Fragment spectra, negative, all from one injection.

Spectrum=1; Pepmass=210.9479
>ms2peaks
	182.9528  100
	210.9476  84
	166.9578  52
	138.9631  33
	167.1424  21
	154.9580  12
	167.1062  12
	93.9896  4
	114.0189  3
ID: Reads as inorganic or metal-containing ion. (p = 0.80). Retention 2.7 min. CE 25.

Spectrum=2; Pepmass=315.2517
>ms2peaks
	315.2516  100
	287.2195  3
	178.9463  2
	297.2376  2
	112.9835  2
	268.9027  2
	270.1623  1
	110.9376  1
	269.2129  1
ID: Ion formula probably C18H35O4-. This scan alone may not settle the call. Retention 2.6 min. CE 25.

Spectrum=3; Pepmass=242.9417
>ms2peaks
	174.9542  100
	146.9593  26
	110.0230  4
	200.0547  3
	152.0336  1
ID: Reads as inorganic or metal-containing ion. This scan alone may not settle the call. (p = 0.78). Retention 2.6 min. CE 25.

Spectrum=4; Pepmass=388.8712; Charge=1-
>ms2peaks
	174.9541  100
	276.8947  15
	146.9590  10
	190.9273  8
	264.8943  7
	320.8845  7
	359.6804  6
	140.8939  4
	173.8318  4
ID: Reads as inorganic or metal-containing ion. (p = 0.80). Retention 2.8 min. CE 25.

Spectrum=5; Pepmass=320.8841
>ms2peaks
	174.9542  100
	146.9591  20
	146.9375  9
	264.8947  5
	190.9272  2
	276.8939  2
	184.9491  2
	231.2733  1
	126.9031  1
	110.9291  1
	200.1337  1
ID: Reads as inorganic or metal-containing ion. (p = 0.80). Retention 2.7 min. CE 25.

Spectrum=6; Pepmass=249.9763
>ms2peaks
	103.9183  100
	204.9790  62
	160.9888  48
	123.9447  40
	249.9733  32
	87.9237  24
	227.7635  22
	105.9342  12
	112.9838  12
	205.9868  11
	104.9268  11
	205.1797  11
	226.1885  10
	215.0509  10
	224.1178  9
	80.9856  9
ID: Reads as inorganic or metal-containing ion. (p = 0.80). Retention 2.6 min. CE 25.

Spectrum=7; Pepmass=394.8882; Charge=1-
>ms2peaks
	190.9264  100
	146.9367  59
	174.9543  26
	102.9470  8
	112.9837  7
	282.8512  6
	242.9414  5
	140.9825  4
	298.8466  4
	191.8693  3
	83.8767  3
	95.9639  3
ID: Reads as inorganic or metal-containing ion. (p = 0.80). Retention 2.7 min. CE 25.

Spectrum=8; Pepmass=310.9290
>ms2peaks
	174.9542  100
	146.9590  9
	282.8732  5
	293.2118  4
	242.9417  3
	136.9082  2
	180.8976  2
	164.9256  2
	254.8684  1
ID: Reads as inorganic or metal-containing ion. (p = 0.80). Retention 2.6 min. CE 25.

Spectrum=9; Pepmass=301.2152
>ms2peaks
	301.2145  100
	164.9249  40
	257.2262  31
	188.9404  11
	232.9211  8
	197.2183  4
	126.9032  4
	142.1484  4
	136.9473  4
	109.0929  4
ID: Composition C20H29O2-; not identified further. This scan alone may not settle the call. Retention 2.6 min. CE 25.

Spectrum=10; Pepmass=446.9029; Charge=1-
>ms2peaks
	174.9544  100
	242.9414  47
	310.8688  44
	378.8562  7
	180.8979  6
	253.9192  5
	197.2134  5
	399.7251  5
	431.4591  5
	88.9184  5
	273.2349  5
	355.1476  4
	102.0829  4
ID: Reads as inorganic or metal-containing ion. (p = 0.80). Retention 2.7 min. CE 25.

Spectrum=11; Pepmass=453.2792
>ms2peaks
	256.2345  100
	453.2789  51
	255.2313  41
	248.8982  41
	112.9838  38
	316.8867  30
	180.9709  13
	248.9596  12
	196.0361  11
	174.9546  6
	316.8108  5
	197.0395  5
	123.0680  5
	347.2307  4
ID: Composition C21H43NO7P-; not identified further. The selected precursor is its M+1 isotope peak. The spectrum may be mixed. Retention 2.6 min. CE 25.

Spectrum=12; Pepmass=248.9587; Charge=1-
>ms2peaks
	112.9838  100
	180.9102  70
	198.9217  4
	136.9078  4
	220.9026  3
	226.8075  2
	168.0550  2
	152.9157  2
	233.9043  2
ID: Ion formula probably C10H2O6P-. Possibly formed in the source. The spectrum may be mixed. Retention 2.7 min. CE 25.

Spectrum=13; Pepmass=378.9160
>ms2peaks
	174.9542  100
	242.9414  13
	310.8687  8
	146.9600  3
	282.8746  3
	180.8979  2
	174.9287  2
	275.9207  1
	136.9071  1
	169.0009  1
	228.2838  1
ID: Reads as inorganic or metal-containing ion. (p = 0.80). Retention 2.7 min. CE 25.

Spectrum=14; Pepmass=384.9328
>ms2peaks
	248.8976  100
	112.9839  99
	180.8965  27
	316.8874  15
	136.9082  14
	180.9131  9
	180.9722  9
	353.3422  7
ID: Reads as inorganic or metal-containing ion. (p = 0.80). Retention 2.7 min. CE 25.

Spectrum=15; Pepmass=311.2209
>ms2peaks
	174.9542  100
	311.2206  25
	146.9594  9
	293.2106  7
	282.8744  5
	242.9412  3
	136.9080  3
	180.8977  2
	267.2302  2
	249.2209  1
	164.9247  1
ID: Ion formula probably C18H31O4-. Much of the strong signal is not assigned to this ion. The spectrum may be mixed. Retention 2.7 min. CE 25.

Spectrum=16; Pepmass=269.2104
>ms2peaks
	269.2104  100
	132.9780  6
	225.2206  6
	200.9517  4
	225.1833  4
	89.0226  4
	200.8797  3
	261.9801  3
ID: Ion formula probably C16H29O3-. This scan alone may not settle the call. Retention 2.7 min. CE 25.

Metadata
MS platform: Thermo Q Exactive Plus Orbitrap
Study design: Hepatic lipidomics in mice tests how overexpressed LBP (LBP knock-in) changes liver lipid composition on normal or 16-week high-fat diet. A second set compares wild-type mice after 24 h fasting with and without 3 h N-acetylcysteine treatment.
Run type: pooled QC
Method: negative mode, reversed phase C18
Sample: material: Liver; chromatography: Reversed phase; ACQUITY UPLC CSH C18 (100 x 2.1mm,1.7um)
Project: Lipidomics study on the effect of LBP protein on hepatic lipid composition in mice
